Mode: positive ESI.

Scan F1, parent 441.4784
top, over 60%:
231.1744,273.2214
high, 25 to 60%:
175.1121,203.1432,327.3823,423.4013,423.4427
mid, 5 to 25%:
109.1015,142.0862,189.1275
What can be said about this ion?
Fragments with one fitting formula: 109.1015 C8H13+. Observed at 3042 s.

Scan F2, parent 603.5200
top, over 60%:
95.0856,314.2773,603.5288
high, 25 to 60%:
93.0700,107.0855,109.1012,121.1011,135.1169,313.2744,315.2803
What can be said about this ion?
Fragments with one fitting formula: 135.1169 C10H15+, 121.1011 C9H13+, 109.1012 C8H13+, 107.0855 C8H11+, 95.0856 C7H11+, 93.0700 C7H9+. Observed at 3009 s.

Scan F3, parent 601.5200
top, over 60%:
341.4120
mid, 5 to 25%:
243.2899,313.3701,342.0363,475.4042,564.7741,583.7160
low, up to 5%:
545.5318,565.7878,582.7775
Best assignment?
Composition C39H69O4+; not identified further. A better scan would help confirm this. Observed at 3038 s.

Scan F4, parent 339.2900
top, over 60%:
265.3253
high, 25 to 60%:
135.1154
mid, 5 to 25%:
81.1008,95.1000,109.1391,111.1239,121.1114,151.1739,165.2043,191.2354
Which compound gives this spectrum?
Composition C21H39O3+; not identified further. A better scan would help confirm this. Some main peaks are unassigned, so the spectrum may be mixed. Observed at 3000 s.

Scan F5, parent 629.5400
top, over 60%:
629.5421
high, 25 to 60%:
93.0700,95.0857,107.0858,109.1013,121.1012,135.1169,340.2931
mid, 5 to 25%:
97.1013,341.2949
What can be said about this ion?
Fragments with one fitting formula: 135.1169 C10H15+, 121.1012 C9H13+, 109.1013 C8H13+, 107.0858 C8H11+, 97.1013 C7H13+, 95.0857 C7H11+, 93.0700 C7H9+. Observed at 3040 s.

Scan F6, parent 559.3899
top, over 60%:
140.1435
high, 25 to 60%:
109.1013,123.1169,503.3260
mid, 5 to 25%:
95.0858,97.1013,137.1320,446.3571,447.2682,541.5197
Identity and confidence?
Fragments with one fitting formula: 140.1435 C9H18N+, 137.1320 C10H17+, 123.1169 C9H15+, 109.1013 C8H13+, 97.1013 C7H13+, 95.0858 C7H11+. Observed at 2992 s.

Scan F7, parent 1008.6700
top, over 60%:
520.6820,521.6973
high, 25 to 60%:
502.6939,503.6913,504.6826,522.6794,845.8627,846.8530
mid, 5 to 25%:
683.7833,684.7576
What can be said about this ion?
Ion formula probably C52H96NO17+. The selected precursor is its M+2 isotope peak. Observed at 3029 s.

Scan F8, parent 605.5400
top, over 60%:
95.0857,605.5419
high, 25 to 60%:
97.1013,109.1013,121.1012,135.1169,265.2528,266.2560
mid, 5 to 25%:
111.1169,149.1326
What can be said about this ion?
Fragments with one fitting formula: 149.1326 C11H17+, 135.1169 C10H15+, 121.1012 C9H13+, 111.1169 C8H15+, 109.1013 C8H13+, 97.1013 C7H13+, 95.0857 C7H11+. Observed at 3041 s.

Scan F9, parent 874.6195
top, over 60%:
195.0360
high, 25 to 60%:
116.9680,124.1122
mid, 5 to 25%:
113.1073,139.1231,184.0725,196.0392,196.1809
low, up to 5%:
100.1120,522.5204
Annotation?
Fragments with one fitting formula: 139.1231 C8H15N2+, 124.1122 C8H14N+, 113.1073 C6H13N2+. Observed at 3008 s.

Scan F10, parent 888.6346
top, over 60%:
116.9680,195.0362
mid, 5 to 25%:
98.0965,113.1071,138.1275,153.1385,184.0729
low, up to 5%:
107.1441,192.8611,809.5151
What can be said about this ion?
Fragments with one fitting formula: 153.1385 C9H17N2+, 138.1275 C9H16N+, 113.1071 C6H13N2+, 98.0965 C6H12N+. Observed at 3014 s.

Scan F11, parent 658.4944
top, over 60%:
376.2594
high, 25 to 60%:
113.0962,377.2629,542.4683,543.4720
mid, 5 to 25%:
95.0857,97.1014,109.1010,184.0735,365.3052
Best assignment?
Candidate ion formulas, none certain: C40H69NO4P+ (score 0.14, explains 84%). Fragments with one fitting formula: 109.1010 C8H13+, 97.1014 C7H13+, 95.0857 C7H11+. Observed at 3057 s.

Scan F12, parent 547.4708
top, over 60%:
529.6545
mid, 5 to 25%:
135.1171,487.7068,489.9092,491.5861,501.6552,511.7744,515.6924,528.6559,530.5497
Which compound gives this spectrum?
Composition C35H63O4+; not identified further. A better scan would help confirm this. Observed at 3021 s.

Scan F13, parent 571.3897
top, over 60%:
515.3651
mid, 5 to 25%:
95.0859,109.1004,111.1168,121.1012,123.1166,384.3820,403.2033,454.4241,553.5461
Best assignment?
Fragments with one fitting formula: 123.1166 C9H15+, 121.1012 C9H13+, 111.1168 C8H15+, 95.0859 C7H11+. Observed at 3057 s.

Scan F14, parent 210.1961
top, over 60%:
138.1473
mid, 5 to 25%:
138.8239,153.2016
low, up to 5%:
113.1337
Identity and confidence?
Composition C12H24N3+; not identified further. A better scan would help confirm this. Some main peaks are unassigned, so the spectrum may be mixed. Observed at 3032 s.

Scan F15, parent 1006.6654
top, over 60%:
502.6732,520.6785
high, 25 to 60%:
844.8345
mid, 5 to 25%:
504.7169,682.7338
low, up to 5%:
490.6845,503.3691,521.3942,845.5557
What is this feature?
Composition C52H96NO17+; not identified further. A better scan would help confirm this. Some main peaks are unassigned, so the spectrum may be mixed. Observed at 3019 s.

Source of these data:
Organism: Homo sapiens
MS platform: LTQ Orbitrap Velos
Material: primary human airway epithelial cells
Method: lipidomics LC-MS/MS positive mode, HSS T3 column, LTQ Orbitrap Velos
Time: 24 h
Treatment: mock infection
Project: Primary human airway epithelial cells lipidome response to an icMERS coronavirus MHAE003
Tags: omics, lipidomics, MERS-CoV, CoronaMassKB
